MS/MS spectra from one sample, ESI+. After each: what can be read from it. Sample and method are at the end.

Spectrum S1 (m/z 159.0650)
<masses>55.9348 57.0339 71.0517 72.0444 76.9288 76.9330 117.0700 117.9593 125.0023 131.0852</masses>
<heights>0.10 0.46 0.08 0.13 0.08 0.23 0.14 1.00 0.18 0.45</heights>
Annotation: Best ion formula, uncertain: C7H11O4+. This scan alone may not settle the call. Retention 3.4 min.

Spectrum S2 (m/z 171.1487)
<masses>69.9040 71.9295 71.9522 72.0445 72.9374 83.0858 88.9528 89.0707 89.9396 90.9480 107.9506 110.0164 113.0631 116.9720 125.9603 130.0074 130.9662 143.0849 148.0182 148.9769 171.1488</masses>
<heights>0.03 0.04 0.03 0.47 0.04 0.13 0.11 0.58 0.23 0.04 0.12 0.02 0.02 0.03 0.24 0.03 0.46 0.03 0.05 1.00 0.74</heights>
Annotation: Best ion formula, uncertain: C9H19N2O+. Retention 3.3 min.

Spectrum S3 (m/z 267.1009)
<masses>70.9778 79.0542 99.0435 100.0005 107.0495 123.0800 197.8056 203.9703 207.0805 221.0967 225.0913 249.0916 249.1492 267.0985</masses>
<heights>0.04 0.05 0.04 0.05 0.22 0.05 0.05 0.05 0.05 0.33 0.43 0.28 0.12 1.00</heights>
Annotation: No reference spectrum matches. No formula scored well. Losses from the precursor: H2O to 249.0916, C2H2O to 225.0913, CH2O2 to 221.0967, C2H4O2 to 207.0805. By mass alone: 107.0495 C7H7O+, 99.0435 C5H7O2+, 79.0542 C6H7+. Retention 3.4 min.

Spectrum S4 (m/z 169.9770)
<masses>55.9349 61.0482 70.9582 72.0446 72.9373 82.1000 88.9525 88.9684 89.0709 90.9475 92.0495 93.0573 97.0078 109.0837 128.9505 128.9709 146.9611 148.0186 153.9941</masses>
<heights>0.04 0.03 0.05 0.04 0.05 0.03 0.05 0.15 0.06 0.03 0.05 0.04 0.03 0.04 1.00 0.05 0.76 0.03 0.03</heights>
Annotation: Reads as inorganic or metal-containing ion. Retention 3.4 min.

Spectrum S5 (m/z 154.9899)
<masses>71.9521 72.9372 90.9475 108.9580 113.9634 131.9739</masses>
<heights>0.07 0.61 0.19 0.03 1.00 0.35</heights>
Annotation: Reads as inorganic or metal-containing ion. Retention 3.4 min.

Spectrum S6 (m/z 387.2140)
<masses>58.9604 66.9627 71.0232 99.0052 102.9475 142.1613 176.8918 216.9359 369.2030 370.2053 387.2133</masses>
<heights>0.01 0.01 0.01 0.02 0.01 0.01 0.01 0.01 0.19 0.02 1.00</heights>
<label>"" "" "" "C2H4NaO3+" "" "" "" "" "C21H30NaO4+ (H2O lost)" "" "C21H32NaO5+ precursor"</label>
Annotation: Ion formula C21H32NaO5+; adduct and structure open. This scan alone may not settle the call. Retention 3.5 min.

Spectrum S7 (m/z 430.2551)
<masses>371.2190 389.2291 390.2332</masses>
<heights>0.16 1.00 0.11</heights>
<label>"C21H32NaO4+ (C2H5NO lost)" "C21H34NaO5+ (C2H3N lost)" ""</label>
Annotation: Best ion formula, uncertain: C23H37NNaO5+. Another ion of the same compound would help confirm this. Retention 3.3 min.

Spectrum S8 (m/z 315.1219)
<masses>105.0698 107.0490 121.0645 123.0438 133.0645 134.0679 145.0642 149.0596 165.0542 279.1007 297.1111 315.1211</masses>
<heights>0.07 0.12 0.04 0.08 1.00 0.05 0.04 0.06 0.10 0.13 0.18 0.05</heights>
<label>"C8H9+" "C7H7O+" "" "C7H7O2+" "C9H9O+" "" "" "C9H9O2+" "C9H9O3+" "C18H15O3+ (2 H2O lost)" "C18H17O4+ (H2O lost)" "C18H19O5+ precursor"</label>
Annotation: Tentatively 6-Hydroxyenterolactone, O=C1OCC(Cc2cccc(O)c2)C1Cc1cc(O)ccc1O or a related isomer (C18H18O5, [M+H]+). Class: Furanoid lignans. Retention 3.6 min.
Chance of each structure for C18H18O5 [M+H]+: 5-Hydroxyenterolactone, O=C1OCC(Cc2cccc(O)c2)C1Cc1cc(O)cc(O)c1: 0.26; 4'-Hydroxyenterolactone, O=C1OCC(Cc2ccc(O)c(O)c2)C1Cc1cccc(O)c1: 0.10; 4-Hydroxyenterolactone, O=C1OCC(Cc2cccc(O)c2)C1Cc1ccc(O)c(O)c1: 0.08; 6'-Hydroxyenterolactone, O=C1OCC(Cc2cc(O)ccc2O)C1Cc1cccc(O)c1: 0.04; 6-Hydroxyenterolactone, O=C1OCC(Cc2cccc(O)c2)C1Cc1cc(O)ccc1O: 0.04; something else: 0.48

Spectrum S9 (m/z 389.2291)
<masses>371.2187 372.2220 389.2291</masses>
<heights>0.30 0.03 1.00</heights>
<label>"C21H32NaO4+ (H2O lost)" "" "C21H34NaO5+ precursor"</label>
Annotation: [M+Na]+ of C21H34O5; best candidate, uncertain: Arbaprostil, CCCCCC(C)(O)C=CC1C(O)CC(=O)C1CC=CCCCC(=O)O. Class: Fatty Acyls. Retention 3.4 min.
Chance of each structure for C21H34O5 [M+Na]+: Arbaprostil, CCCCCC(C)(O)C=CC1C(O)CC(=O)C1CC=CCCCC(=O)O: 0.65; Prostaglandin E2 methyl ester, CCCCCC(O)C=CC1C(O)CC(=O)C1CC=CCCCC(=O)OC: 0.04; CCCCCC(O)C=CC1C(CCCCCCC(=O)O)=C(C=O)CC1O: 0.03; something else: 0.28

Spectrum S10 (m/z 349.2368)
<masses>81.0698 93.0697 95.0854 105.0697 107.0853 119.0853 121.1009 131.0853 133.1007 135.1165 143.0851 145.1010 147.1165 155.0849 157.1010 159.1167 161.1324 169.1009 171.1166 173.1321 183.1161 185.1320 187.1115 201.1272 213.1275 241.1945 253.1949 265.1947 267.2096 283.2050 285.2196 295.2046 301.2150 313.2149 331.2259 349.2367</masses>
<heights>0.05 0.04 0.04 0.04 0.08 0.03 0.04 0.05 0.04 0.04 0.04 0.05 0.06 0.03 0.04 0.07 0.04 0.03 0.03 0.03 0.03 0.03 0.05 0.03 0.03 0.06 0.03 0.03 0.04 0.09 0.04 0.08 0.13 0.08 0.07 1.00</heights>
<label>"C6H9+" "C7H9+" "C7H11+" "C8H9+" "C8H11+" "C9H11+" "C9H13+" "C10H11+" "C10H13+" "C10H15+" "C11H11+" "C11H13+" "C11H15+" "C12H11+" "C12H13+" "C12H15+" "C12H17+" "C13H13+" "C13H15+" "C13H17+" "C14H15+" "C14H17+" "C13H15O+" "C14H17O+" "" "C18H25+" "C19H25+ (C2H8O4 lost)" "C20H25+ (CH8O4 lost)" "C20H27+ (CH6O4 lost)" "C20H27O+ (CH6O3 lost)" "" "C21H27O+ (3 H2O lost)" "C20H29O2+ (CH4O2 lost)" "C21H29O2+ (2 H2O lost)" "C21H31O3+ (H2O lost)" "C21H33O4+ precursor"</label>
Annotation: [M+H]+ of C21H32O4; best candidate, uncertain: Alfadolone, CC12CC(=O)C3C(CCC4CC(O)CCC43C)C1CCC2C(=O)CO. Class: Steroids and steroid derivatives. Retention 3.4 min.
Chance of each structure for C21H32O4 [M+H]+: Alfadolone, CC12CC(=O)C3C(CCC4CC(O)CCC43C)C1CCC2C(=O)CO: 0.61; CC(=O)C1(O)CCC2C3CCC4CC(O)CCC4(C)C3C(=O)CC21C: 0.07; CC12CCCCC1CCC1C2C2CC3(C(O)O2)C(C(=O)CO)CCC13: 0.05; CC12CCC(O)CC1CCC1C2C(=O)CC2(C)C1CCC(=O)C2(C)O: 0.04; something else: 0.23

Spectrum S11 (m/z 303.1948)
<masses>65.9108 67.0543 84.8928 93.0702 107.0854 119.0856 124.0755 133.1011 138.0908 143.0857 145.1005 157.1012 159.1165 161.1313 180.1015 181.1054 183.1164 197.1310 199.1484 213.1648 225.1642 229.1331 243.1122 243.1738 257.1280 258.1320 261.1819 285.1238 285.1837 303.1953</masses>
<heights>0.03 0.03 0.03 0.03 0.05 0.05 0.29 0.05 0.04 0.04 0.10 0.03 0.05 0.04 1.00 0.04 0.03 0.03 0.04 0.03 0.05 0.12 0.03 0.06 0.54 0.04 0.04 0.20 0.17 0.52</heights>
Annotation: Ion formula C19H27O3+; adduct and structure open. This scan alone may not settle the call. Much of the strong signal is not assigned to this ion. Retention 3.6 min.

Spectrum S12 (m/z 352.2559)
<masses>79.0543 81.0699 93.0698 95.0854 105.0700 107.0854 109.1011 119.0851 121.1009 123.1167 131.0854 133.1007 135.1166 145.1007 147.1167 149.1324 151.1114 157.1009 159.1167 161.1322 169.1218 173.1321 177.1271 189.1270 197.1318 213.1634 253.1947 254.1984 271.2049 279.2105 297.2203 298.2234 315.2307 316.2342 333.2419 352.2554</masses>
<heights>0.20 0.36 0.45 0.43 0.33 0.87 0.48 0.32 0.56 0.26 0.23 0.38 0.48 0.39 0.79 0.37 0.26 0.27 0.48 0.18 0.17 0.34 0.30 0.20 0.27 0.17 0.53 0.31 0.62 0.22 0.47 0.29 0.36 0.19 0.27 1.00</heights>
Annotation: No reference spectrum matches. No formula scored well. Losses from the precursor: 2 H2O to 316.2342, 3 H2O to 298.2234. By mass alone: 169.1218 C10H17O2+, 151.1114 C10H15O+, 149.1324 C11H17+, 147.1167 C11H15+, 145.1007 C11H13+, 135.1166 C10H15+, 133.1007 C10H13+, 131.0854 C10H11+, 123.1167 C9H15+, 121.1009 C9H13+, 119.0851 C9H11+, 109.1011 C8H13+, 107.0854 C8H11+, 105.0700 C8H9+, 95.0854 C7H11+, 93.0698 C7H9+, 81.0699 C6H9+, 79.0543 C6H7+. Retention 3.4 min.

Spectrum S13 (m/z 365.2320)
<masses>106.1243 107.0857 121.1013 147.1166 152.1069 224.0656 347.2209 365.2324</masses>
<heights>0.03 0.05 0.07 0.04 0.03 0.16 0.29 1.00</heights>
<label>"" "C8H11+" "C9H13+" "C11H15+" "" "" "C21H31O4+ (H2O lost)" "C21H33O5+ precursor"</label>
Annotation: Best ion formula, uncertain: C21H33O5+. Another ion of the same compound would help confirm this. Retention 3.5 min.

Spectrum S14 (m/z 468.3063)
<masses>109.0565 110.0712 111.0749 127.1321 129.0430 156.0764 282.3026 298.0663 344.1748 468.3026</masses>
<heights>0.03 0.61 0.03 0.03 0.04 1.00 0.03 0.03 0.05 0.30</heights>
<label>"" "C5H8N3+" "" "" "" "C6H10N3O2+" "" "" "" "C24H42N3O6+ precursor"</label>
Annotation: Best ion formula, uncertain: C24H42N3O6+. Retention 3.6 min.

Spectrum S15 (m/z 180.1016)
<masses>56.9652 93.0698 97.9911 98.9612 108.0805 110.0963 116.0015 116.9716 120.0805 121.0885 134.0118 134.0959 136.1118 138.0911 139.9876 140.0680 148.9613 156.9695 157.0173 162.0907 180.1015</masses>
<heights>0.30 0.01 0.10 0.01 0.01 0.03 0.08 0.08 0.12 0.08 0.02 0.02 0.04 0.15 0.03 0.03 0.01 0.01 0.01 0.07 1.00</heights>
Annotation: Ion formula C10H14NO2+; adduct and structure open. Retention 3.3 min.

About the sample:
Source: Rattus norvegicus
Instrument: Q Exactive
Method: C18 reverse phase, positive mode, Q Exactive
Material: cecum
Setting: site NY
Extract: 50% MeOH
Dataset: CMI - SEED - Cecum Metabolomics
